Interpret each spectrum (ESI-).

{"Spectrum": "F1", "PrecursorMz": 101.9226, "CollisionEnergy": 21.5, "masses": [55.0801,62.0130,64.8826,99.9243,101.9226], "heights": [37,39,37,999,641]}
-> Reads as inorganic or metal-containing ion. Confidence 0.65. The spectrum may be mixed. Eluted at 16.0 min.

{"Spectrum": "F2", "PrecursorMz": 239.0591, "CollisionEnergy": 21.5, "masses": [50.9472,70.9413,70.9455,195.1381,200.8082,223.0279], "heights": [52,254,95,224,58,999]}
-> Formula candidates: C8H15O6S- (score 0.10, explains 36%); C11H12ClN2O2- (score 0.08, explains 36%). Eluted at 10.4 min.

{"Spectrum": "F3", "PrecursorMz": 794.4975, "Charge": "1-", "CollisionEnergy": 21.5, "masses": [219.0618,219.0792,277.2171,279.2327,379.1561,572.9673,794.4987], "heights": [42,40,652,999,35,43,796], "annotation": ["","C9H16O4P-","C18H29O2-","C18H31O2-","","","C43H73NO10P- (precursor)"]}
-> A weak lead: PE 38:6;O2, C43H74NO10P, [M-H]-. Confidence 0.60. Eluted at 10.4 min.

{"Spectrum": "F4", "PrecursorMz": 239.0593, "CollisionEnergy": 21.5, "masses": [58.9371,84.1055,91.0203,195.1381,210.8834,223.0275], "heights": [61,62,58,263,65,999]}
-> Formula candidates: C11H12ClN2O2- (score 0.15, explains 40%). Eluted at 9.3 min.

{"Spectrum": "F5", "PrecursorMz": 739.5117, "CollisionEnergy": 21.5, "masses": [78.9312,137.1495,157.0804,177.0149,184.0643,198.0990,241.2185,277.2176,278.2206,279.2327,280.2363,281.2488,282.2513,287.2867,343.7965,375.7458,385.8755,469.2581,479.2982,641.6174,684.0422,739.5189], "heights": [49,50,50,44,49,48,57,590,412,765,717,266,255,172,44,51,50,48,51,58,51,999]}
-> [M-H]- of PE 36:4, C41H74NO8P. The selected precursor is its M+1 isotope peak. Confidence 0.91. Eluted at 12.5 min.

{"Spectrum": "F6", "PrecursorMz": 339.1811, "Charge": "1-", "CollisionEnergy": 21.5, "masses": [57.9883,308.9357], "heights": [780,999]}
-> Composition C18H27O6-; not identified further. This ion alone may not settle the call. Eluted at 13.6 min.

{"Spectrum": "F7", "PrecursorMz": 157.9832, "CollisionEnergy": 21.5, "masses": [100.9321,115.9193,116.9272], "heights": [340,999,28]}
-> Reads as inorganic or metal-containing ion. Confidence 0.80. Eluted at 8.3 min.

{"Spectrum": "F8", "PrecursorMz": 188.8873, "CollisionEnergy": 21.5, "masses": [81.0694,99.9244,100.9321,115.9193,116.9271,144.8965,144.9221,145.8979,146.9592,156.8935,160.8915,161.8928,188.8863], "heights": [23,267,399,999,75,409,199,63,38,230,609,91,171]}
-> Reads as inorganic or metal-containing ion. Confidence 0.80. Eluted at 8.7 min.

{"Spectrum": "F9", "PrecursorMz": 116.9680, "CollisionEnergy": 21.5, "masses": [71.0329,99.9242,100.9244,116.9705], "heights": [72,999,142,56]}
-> Reads as inorganic or metal-containing ion. A better scan would help confirm this. Confidence 0.78. The spectrum may be mixed. Eluted at 8.4 min.

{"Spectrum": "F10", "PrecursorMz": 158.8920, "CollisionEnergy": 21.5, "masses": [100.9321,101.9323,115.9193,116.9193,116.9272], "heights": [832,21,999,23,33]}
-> Reads as inorganic or metal-containing ion. Confidence 0.80. The spectrum may be mixed. Eluted at 8.7 min.

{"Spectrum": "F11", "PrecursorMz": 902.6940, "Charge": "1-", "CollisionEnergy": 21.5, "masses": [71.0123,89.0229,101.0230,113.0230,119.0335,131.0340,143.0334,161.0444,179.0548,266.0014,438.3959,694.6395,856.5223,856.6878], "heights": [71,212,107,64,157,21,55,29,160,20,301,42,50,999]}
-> Neutral losses: CH2O2 to 856.6878. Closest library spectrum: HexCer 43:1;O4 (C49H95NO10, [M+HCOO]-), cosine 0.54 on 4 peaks; too weak to name it. Eluted at 20.1 min.

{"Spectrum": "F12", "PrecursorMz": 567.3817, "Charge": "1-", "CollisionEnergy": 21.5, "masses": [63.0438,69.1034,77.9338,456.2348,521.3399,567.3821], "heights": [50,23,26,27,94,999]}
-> Neutral losses: C2H6O to 521.3399. Eluted at 14.2 min.

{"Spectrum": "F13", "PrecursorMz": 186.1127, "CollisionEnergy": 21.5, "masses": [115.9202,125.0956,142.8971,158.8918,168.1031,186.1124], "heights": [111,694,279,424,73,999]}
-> Neutral losses: H2O to 168.1031. Eluted at 19.0 min.

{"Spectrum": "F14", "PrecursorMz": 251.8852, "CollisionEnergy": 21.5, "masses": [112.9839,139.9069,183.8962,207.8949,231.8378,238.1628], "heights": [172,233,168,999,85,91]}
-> Reads as inorganic or metal-containing ion. Confidence 0.80. Eluted at 8.5 min.

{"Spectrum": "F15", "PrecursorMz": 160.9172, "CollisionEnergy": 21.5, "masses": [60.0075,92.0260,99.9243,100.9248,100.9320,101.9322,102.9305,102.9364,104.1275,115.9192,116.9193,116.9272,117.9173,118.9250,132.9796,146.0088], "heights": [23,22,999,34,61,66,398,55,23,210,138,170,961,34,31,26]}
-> Reads as inorganic or metal-containing ion. Confidence 0.80. The spectrum may be mixed. Eluted at 9.6 min.

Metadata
Sample origin: Solanum lycopersicum
Instrument: Thermo Q Exactive Plus Orbitrap
Treatment: control (no waterlogging)
Method: C30 reversed phase, negative mode
Strain: Moneymaker
Extract: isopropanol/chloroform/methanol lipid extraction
Material: roots
Dataset: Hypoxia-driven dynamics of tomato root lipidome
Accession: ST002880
